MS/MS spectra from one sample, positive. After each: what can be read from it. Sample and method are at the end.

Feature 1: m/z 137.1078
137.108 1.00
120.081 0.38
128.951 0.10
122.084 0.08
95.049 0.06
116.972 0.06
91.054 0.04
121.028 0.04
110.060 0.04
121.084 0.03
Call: Ion C8H13N2+, likely [M+H]+ of C8H12N2; structure open. A better scan would help confirm this. Estimated probability 0.91. RT = 1.4 min.
Possible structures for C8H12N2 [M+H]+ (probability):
Cc1cc(N)c(N)cc1C (0.24)
NCc1cccc(CN)c1 (0.15)
2,5-dimethyl-p-phenylenediamine, Cc1cc(N)c(C)cc1N (0.06)
other (0.55)
Annotated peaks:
m/z 91.054 C7H7+ (loss of CH6N2)
m/z 120.081 C8H10N+ (loss of NH3)
m/z 137.108 C8H13N2+ (precursor)

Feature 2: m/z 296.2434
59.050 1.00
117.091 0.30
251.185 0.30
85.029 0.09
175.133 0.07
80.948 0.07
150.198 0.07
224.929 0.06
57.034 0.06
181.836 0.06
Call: Tentative composition C14H34NO5+. Estimated probability 0.71. RT = 2.7 min.
Possible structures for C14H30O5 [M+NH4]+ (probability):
CCOCC(C)OCC(C)OCC(C)OCC(C)O (0.27)
2-[2-[2-(2-ethoxypropoxy)propoxy]propoxy]propan-1-ol, CCOC(C)COC(C)COC(C)COC(C)CO (0.08)
CCOCCCOCCCOCCCOCCCO (in silico) (0.03)
other (0.62)
Annotated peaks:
m/z 57.034 C3H5O+
m/z 59.050 C3H7O+
m/z 85.029 C4H5O2+
m/z 117.091 C6H13O2+
m/z 251.185 C12H27O5+ (loss of C2H7N)

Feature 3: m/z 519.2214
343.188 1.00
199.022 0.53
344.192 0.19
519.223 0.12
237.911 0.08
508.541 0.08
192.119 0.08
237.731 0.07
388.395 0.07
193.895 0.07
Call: Ion C25H36NaO10+, likely [M+Na]+ of C25H36O10; structure open. Another ion of the same compound would help confirm this. Estimated probability 0.82. RT = 3.3 min.
Annotated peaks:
m/z 199.022 C6H8NaO6+
m/z 343.188 C19H28NaO4+
m/z 519.223 C25H36NaO10+ (precursor)

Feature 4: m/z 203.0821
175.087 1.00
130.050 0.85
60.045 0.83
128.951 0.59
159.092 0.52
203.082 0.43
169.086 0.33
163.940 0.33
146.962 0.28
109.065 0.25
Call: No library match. No formula scored well. Precursor loses CO to 175.087, CO2 to 159.092. By mass alone: 159.092 C10H11N2+, 109.065 C7H9O+. Often a marker: 159.092 (tryptophan immonium); isomers are possible. RT = 3.3 min

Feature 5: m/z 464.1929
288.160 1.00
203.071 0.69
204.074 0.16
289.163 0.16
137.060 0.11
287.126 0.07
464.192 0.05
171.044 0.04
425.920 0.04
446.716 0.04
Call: Tentative composition C23H30NO9+. A better scan would help confirm this. Estimated probability 0.74. RT = 3.4 min.
Possible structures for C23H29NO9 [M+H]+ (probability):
COc1cc(C=CC=CC(=O)N2CCCCC2)ccc1OC1OC(C(=O)O)C(O)C(O)C1O (in silico) (0.13)
other (0.87)
Annotated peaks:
m/z 137.060 C8H9O2+
m/z 203.071 C12H11O3+
m/z 288.160 C17H22NO3+
m/z 464.192 C23H30NO9+ (precursor)

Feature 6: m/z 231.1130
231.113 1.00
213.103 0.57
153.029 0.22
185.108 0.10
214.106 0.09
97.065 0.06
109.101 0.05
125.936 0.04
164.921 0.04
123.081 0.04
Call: Ion C13H15N2O2+, likely [M+H]+ of C13H14N2O2; structure open. Estimated probability 0.76. RT = 3.5 min.
Annotated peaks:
m/z 97.065 C6H9O+
m/z 123.081 C8H11O+
m/z 185.108 C12H13N2+ (loss of CH2O2)
m/z 213.103 C13H13N2O+ (loss of H2O)
m/z 231.113 C13H15N2O2+ (precursor)

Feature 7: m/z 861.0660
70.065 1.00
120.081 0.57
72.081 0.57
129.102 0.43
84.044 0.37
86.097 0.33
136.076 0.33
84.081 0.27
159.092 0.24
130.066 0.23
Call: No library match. No formula scored well. By mass alone: 159.092 C10H11N2+, 136.076 C8H10NO+, 130.066 C9H8N+, 129.102 C6H13N2O+, 120.081 C8H10N+, 86.097 C5H12N+, 84.081 C5H10N+, 84.044 C4H6NO+, 72.081 C4H10N+, 70.065 C4H8N+. Often a marker: 159.092 (tryptophan immonium), 136.076 (tyrosine immonium), 130.066 (indole methylene); isomers are possible. RT = 3.7 min

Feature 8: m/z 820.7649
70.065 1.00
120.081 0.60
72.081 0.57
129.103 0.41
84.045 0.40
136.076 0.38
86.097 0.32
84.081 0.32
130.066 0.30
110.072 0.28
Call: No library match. No formula scored well. By mass alone: 136.076 C8H10NO+, 130.066 C9H8N+, 129.103 C6H13N2O+, 120.081 C8H10N+, 110.072 C5H8N3+, 86.097 C5H12N+, 84.081 C5H10N+, 84.045 C4H6NO+, 72.081 C4H10N+, 70.065 C4H8N+. Often a marker: 136.076 (tyrosine immonium), 130.066 (indole methylene), 120.081 (phenylalanine immonium); isomers are possible. RT = 3.7 min

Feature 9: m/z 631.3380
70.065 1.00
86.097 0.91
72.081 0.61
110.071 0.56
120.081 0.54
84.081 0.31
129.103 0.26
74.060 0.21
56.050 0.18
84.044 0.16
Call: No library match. No formula scored well. By mass alone: 129.103 C6H13N2O+, 120.081 C8H10N+, 110.071 C5H8N3+, 86.097 C5H12N+, 84.081 C5H10N+, 84.044 C4H6NO+, 74.060 C3H8NO+, 72.081 C4H10N+, 70.065 C4H8N+, 56.050 C3H6N+. Often a marker: 120.081 (phenylalanine immonium), 110.071 (histidine immonium), 86.097 (leucine or isoleucine immonium); isomers are possible. RT = 3.8 min

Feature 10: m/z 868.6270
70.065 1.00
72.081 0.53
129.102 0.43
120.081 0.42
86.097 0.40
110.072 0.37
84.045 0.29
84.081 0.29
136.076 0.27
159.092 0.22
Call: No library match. No formula scored well. By mass alone: 159.092 C10H11N2+, 136.076 C8H10NO+, 129.102 C6H13N2O+, 120.081 C8H10N+, 110.072 C5H8N3+, 86.097 C5H12N+, 84.081 C5H10N+, 84.045 C4H6NO+, 72.081 C4H10N+, 70.065 C4H8N+. Often a marker: 159.092 (tryptophan immonium), 136.076 (tyrosine immonium), 120.081 (phenylalanine immonium); isomers are possible. RT = 3.9 min

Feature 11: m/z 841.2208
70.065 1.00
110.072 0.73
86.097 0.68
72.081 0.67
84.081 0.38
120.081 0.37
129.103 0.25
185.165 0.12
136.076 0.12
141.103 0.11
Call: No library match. No formula scored well. By mass alone: 141.103 C7H13N2O+, 136.076 C8H10NO+, 129.103 C6H13N2O+, 120.081 C8H10N+, 110.072 C5H8N3+, 86.097 C5H12N+, 84.081 C5H10N+, 72.081 C4H10N+, 70.065 C4H8N+. Often a marker: 120.081 (phenylalanine immonium), 110.072 (histidine immonium), 86.097 (leucine or isoleucine immonium); isomers are possible. RT = 3.9 min

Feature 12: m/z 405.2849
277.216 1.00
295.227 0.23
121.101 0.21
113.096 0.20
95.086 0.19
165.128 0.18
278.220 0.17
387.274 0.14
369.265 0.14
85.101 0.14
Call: Tentatively the lipid MG 18:1;O3 (C21H40O7, [M+H]+). Estimated probability 0.52. RT = 4.1 min.
Annotated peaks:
m/z 85.101 C6H13+
m/z 95.086 C7H11+
m/z 113.096 C7H13O+
m/z 121.101 C9H13+
m/z 165.128 C11H17O+
m/z 277.216 C18H29O2+
m/z 295.227 C18H31O3+
m/z 369.265 C21H37O5+ (loss of 2 H2O)
m/z 387.274 C21H39O6+ (loss of H2O)

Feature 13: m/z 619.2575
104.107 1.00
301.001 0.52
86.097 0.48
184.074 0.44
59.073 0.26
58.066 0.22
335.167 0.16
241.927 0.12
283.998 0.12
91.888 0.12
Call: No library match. No formula scored well. By mass alone: 104.107 C5H14NO+, 86.097 C5H12N+, 58.066 C3H8N+. Often a marker: 104.107 (choline); isomers are possible. RT = 5.0 min

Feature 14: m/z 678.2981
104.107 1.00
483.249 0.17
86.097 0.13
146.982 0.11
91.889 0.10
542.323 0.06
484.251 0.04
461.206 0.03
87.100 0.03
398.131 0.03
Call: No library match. No formula scored well. By mass alone: 104.107 C5H14NO+, 86.097 C5H12N+. Often a marker: 104.107 (choline); isomers are possible. RT = 5.1 min

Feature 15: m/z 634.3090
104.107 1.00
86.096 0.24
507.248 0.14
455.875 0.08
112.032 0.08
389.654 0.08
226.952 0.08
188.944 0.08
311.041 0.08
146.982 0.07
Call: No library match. No formula scored well. By mass alone: 104.107 C5H14NO+, 86.096 C5H12N+. Often a marker: 104.107 (choline), 86.096 (leucine or isoleucine immonium); isomers are possible. RT = 5.1 min

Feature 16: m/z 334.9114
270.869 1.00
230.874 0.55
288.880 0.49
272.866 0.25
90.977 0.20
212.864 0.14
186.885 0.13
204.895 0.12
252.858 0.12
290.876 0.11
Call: Reads as inorganic or metal-containing ion. Estimated probability 0.80. RT = 8.3 min

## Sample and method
Species: Homo sapiens
Acquired on: Q Exactive
Study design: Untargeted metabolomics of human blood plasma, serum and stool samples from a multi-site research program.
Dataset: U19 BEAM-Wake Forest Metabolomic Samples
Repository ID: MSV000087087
